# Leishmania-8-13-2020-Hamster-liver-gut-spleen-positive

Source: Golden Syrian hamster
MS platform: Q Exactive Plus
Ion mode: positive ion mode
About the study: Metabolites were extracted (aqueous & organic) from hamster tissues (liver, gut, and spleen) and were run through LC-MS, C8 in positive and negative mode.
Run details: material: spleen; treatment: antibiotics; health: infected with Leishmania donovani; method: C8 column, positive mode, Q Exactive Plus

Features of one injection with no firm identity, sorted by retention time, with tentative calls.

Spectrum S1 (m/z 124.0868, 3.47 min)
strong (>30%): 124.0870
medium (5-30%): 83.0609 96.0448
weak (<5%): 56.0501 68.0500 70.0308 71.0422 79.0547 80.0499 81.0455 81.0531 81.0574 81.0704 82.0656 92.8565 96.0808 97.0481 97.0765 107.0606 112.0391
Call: The ion is C6H10N3+.

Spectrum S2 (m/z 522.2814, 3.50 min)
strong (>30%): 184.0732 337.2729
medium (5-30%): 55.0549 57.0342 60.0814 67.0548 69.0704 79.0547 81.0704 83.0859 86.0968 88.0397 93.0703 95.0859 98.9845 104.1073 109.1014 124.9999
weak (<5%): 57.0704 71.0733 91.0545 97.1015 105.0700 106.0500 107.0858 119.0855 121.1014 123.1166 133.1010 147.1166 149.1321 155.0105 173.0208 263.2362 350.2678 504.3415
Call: Likely the lipid LPS 18:2 (C24H44NO9P, [M+H]+).
Peak formulas, by exact mass: 55.0549 C4H7+; 57.0342 C3H5O+; 60.0814 C3H10N+; 67.0548 C5H7+; 69.0704 C5H9+; 79.0547 C6H7+; 81.0704 C6H9+; 83.0859 C6H11+; 86.0968 C5H12N+; 88.0397 C3H6NO2+; 93.0703 C7H9+; 95.0859 C7H11+; 98.9845 H4O4P+; 104.1073 C5H14NO+; 109.1014 C8H13+; 124.9999 C2H6O4P+; 184.0732 C5H15NO4P+; 337.2729 C21H37O3+

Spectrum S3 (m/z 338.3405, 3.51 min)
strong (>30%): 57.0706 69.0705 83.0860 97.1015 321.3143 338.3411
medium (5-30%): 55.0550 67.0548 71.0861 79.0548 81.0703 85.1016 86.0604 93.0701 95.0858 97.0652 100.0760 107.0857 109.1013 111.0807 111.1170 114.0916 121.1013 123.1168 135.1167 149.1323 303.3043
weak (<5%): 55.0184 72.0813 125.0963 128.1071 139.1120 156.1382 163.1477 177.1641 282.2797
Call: C22H44NO+; most likely C22H43NO as [M+H]+. No structure assigned. Class: Fatty Acyls.
Peak formulas, by exact mass: 55.0184 C3H3O+; 55.0550 C4H7+; 57.0706 C4H9+; 67.0548 C5H7+; 69.0705 C5H9+; 71.0861 C5H11+; 72.0813 C4H10N+; 79.0548 C6H7+; 81.0703 C6H9+; 83.0860 C6H11+; 85.1016 C6H13+; 86.0604 C4H8NO+; 93.0701 C7H9+; 95.0858 C7H11+; 97.0652 C6H9O+; 97.1015 C7H13+; 100.0760 C5H10NO+; 107.0857 C8H11+; 109.1013 C8H13+; 111.0807 C7H11O+; 111.1170 C8H15+; 114.0916 C6H12NO+; 121.1013 C9H13+; 123.1168 C9H15+; 125.0963 C8H13O+; 128.1071 C7H14NO+; 135.1167 C10H15+; 139.1120 C9H15O+; 149.1323 C11H17+; 156.1382 C9H18NO+; 163.1477 C12H19+; 177.1641 C13H21+; 282.2797 C18H36NO+; 303.3043 C22H39+; 321.3143 C22H41O+; 338.3411 C22H44NO+ (precursor)

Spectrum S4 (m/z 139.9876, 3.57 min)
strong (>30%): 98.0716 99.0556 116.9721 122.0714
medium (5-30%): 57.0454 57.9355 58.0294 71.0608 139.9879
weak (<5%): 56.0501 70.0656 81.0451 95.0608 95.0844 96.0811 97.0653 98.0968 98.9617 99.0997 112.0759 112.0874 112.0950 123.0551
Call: No confident match or formula.

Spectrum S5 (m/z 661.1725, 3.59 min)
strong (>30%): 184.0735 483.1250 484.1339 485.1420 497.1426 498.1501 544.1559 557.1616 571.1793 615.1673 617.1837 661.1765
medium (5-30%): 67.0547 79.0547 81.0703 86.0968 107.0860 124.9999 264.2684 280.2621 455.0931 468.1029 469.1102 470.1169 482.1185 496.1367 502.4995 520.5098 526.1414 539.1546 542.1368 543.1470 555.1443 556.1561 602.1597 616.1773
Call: Neutral losses: CO2 to 617.1837, C6H8O6 to 485.1420. Small ions: 107.0860 C8H11+, 86.0968 C5H12N+, 81.0703 C6H9+, 79.0547 C6H7+, 67.0547 C5H7+.

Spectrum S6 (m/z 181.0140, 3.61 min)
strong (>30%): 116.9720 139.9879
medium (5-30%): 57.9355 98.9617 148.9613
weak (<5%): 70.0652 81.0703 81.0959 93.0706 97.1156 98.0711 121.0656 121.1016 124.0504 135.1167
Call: Reads as inorganic or metal-containing ion.

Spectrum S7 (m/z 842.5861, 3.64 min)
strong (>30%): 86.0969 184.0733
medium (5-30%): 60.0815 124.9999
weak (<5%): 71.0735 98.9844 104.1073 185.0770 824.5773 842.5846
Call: Tentatively the lipid PC 38:4;O2 (C46H84NO10P, [M+H]+).
Peak formulas, by exact mass: 60.0815 C3H10N+; 86.0969 C5H12N+; 104.1073 C5H14NO+; 124.9999 C2H6O4P+; 184.0733 C5H15NO4P+; 842.5846 C46H85NO10P+ (precursor)

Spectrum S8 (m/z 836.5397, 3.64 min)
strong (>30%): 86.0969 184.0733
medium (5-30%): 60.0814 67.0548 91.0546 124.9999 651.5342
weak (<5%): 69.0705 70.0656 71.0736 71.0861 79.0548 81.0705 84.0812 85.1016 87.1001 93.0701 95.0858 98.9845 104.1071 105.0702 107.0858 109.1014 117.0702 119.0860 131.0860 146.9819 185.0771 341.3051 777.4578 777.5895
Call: Likely the lipid PS 40:6 (C46H78NO10P, [M+H]+). A better scan would help confirm this.
Peak formulas, by exact mass: 60.0814 C3H10N+; 67.0548 C5H7+; 86.0969 C5H12N+; 91.0546 C7H7+; 124.9999 C2H6O4P+; 184.0733 C5H15NO4P+

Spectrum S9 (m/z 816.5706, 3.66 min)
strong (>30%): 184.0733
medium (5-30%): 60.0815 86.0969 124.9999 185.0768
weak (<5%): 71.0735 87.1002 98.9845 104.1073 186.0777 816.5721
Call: Tentative composition C44H83NO10P+.
Peak formulas, by exact mass: 60.0815 C3H10N+; 86.0969 C5H12N+; 124.9999 C2H6O4P+; 184.0733 C5H15NO4P+; 816.5721 C44H83NO10P+ (precursor)

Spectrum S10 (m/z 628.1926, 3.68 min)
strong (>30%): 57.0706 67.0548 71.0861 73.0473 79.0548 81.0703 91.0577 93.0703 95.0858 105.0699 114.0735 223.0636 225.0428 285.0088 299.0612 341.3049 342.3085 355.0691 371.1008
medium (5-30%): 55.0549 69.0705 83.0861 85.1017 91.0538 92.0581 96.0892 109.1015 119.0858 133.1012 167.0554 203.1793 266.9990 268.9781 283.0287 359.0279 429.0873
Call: Reads as siloxane background ion.

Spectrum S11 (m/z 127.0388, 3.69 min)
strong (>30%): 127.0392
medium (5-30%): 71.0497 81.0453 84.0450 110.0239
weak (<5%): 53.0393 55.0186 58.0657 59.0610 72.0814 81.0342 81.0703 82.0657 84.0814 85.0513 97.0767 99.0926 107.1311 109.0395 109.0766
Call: Neutral losses: CH2O2 to 81.0342, C2H2O3 to 53.0393. Small ions: 81.0453 C4H5N2+, 81.0342 C5H5O+, 71.0497 C4H7O+, 55.0186 C3H3O+, 53.0393 C4H5+.

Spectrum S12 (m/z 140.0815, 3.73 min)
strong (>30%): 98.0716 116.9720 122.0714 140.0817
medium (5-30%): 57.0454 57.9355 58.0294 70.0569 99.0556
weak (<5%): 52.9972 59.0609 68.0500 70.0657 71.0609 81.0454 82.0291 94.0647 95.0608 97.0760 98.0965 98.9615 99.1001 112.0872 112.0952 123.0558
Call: C6H10N3O+; most likely C6H9N3O as [M+H]+. No structure assigned.
Peak formulas, by exact mass: 57.0454 C2H5N2+; 58.0294 C2H4NO+; 71.0609 C3H7N2+; 98.0716 C4H8N3+; 99.0556 C4H7N2O+; 122.0714 C6H8N3+; 140.0817 C6H10N3O+ (precursor)

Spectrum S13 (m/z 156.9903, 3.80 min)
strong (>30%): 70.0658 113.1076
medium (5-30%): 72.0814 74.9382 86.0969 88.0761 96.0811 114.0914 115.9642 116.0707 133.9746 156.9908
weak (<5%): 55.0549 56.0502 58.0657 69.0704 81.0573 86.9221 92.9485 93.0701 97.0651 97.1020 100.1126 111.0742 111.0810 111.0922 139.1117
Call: No confident match or formula.

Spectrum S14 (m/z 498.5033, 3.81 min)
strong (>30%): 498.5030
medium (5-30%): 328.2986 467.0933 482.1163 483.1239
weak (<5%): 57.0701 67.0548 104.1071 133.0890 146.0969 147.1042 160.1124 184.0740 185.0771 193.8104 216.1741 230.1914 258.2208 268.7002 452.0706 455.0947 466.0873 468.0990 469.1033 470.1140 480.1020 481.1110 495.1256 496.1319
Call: Small ions: 160.1124 C11H14N+, 146.0969 C10H12N+, 104.1071 C5H14NO+, 67.0548 C5H7+, 57.0701 C4H9+. Often a marker: 104.1071 (choline); isomers are possible.

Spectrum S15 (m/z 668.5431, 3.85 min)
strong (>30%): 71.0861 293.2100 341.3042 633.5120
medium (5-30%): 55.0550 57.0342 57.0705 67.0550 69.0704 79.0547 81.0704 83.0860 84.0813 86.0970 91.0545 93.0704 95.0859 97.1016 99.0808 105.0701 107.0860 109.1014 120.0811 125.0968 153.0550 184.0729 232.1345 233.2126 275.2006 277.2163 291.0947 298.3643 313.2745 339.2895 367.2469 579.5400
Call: The ion is C39H74NO7+.
Peak formulas, by exact mass: 55.0550 C4H7+; 57.0342 C3H5O+; 57.0705 C4H9+; 67.0550 C5H7+; 69.0704 C5H9+; 71.0861 C5H11+; 79.0547 C6H7+; 81.0704 C6H9+; 83.0860 C6H11+; 91.0545 C7H7+; 93.0704 C7H9+; 95.0859 C7H11+; 97.1016 C7H13+; 99.0808 C6H11O+; 105.0701 C8H9+; 107.0860 C8H11+; 109.1014 C8H13+; 125.0968 C8H13O+; 153.0550 C8H9O3+; 184.0729 C9H12O4+•; 232.1345 C14H18NO2+; 233.2126 C13H29O3+; 275.2006 C18H27O2+; 277.2163 C18H29O2+; 313.2745 C19H37O3+; 339.2895 C21H39O3+; 341.3042 C21H41O3+; 367.2469 C21H35O5+; 633.5120 C39H69O6+
